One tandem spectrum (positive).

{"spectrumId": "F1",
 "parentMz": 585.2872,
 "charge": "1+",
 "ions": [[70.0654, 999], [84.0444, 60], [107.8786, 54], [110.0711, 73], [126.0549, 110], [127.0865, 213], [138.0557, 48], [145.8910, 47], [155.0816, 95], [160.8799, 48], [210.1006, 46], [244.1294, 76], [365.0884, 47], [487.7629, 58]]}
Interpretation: Fragments with one fitting formula: 155.0816 C7H11N2O2+, 127.0865 C6H11N2O+, 126.0549 C6H8NO2+, 110.0711 C5H8N3+, 84.0444 C4H6NO+, 70.0654 C4H8N+. Eluted at 58 s.

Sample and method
Sample origin: Homo sapiens
Acquired on: Q Exactive
Study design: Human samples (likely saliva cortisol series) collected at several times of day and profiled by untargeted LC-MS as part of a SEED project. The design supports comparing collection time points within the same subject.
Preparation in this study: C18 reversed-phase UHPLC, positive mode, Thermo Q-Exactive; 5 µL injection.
Run details: method: C18 reversed-phase, positive mode, Q Exactive; time: 19:00
Data set: SEED - - part 1 Jan 2018
